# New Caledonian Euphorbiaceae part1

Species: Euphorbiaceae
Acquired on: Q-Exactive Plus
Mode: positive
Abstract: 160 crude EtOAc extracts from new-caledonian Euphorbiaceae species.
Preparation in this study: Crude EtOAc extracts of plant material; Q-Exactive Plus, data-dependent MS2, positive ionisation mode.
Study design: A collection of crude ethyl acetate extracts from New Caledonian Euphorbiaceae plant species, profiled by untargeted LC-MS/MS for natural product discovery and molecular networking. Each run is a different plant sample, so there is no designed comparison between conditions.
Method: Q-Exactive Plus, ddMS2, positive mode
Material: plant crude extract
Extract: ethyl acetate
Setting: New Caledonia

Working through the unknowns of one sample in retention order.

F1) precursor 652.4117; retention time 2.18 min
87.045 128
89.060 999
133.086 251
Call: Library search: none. No formula scored well. Low-mass fragments fit 89.060 C4H9O2+, 87.045 C4H7O2+.

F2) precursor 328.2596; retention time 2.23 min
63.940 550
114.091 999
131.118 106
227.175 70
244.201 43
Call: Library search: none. No formula scored well. Low-mass fragments fit 131.118 C6H15N2O+, 114.091 C6H12NO+.

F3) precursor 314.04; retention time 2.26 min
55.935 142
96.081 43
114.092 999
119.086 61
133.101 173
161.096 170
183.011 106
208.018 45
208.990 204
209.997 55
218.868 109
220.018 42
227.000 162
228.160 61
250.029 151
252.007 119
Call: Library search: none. No formula scored well.

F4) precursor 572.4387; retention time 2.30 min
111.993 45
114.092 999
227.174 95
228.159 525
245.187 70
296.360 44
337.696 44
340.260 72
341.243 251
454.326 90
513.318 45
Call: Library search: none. No formula scored well. Low-mass fragments fit 114.092 C6H12NO+.

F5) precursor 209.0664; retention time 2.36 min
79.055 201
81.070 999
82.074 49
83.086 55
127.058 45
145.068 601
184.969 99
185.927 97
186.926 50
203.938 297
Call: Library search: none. No formula scored well.

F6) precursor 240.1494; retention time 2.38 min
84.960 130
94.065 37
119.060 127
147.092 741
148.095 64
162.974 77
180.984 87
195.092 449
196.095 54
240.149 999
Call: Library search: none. No formula scored well. Low-mass fragments fit 147.092 C9H11N2+, 119.060 C7H7N2+, 94.065 C6H8N+.

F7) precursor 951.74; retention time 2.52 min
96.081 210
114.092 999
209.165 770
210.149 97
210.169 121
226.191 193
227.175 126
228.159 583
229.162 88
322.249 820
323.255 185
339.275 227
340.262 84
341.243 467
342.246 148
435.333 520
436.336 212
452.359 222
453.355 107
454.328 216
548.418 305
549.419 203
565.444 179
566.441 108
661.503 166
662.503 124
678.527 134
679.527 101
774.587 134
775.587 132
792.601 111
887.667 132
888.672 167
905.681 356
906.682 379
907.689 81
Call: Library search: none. No formula scored well. Low-mass fragments fit 114.092 C6H12NO+, 96.081 C6H10N+.

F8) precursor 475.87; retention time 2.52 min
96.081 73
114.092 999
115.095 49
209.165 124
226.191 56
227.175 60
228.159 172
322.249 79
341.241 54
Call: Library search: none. No formula scored well. Low-mass fragments fit 114.092 C6H12NO+, 96.081 C6H10N+.

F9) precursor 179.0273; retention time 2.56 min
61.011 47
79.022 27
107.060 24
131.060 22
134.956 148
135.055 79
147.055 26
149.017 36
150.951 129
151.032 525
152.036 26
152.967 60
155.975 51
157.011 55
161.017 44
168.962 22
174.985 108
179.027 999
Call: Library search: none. No formula scored well. Low-mass fragments fit 147.055 C8H7N2O+.

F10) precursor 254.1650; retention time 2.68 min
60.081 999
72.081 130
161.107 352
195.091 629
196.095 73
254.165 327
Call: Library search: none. No formula scored well. Low-mass fragments fit 161.107 C10H13N2+, 72.081 C4H10N+.

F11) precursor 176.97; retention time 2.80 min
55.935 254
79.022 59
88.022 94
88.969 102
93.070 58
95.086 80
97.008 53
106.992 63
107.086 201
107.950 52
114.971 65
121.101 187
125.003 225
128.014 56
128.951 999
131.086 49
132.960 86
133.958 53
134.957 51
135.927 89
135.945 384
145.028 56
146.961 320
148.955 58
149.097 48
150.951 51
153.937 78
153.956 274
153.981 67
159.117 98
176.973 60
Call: Likely inorganic or metal-containing ion.

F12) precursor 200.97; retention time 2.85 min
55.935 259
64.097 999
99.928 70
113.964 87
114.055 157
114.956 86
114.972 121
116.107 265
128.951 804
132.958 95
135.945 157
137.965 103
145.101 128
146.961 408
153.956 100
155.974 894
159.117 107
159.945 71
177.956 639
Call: Likely inorganic or metal-containing ion.

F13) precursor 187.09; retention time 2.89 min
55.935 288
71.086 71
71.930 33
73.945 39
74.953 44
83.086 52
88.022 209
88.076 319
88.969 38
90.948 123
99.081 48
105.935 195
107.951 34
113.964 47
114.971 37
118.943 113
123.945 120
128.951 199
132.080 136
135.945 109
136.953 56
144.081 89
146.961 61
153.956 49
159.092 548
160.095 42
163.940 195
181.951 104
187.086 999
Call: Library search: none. No formula scored well. Low-mass fragments fit 99.081 C6H11O+, 88.076 C4H10NO+, 83.086 C6H11+, 71.086 C5H11+.

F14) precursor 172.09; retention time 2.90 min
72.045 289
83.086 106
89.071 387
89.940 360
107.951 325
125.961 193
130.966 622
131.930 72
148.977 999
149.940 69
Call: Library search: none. No formula scored well. Low-mass fragments fit 83.086 C6H11+.

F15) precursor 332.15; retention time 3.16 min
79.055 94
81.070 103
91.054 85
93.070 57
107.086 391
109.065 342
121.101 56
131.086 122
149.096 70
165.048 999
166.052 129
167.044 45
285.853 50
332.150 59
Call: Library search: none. No formula scored well. Low-mass fragments fit 149.096 C10H13O+, 131.086 C10H11+, 109.065 C7H9O+, 107.086 C8H11+, 93.070 C7H9+, 91.054 C7H7+, 81.070 C6H9+, 79.055 C6H7+.

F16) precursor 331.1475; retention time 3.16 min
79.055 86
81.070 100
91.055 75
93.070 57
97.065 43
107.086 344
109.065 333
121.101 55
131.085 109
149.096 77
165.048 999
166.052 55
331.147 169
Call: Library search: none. No formula scored well. Low-mass fragments fit 149.096 C10H13O+, 131.085 C10H11+, 109.065 C7H9O+, 107.086 C8H11+, 93.070 C7H9+, 91.055 C7H7+, 81.070 C6H9+, 79.055 C6H7+.
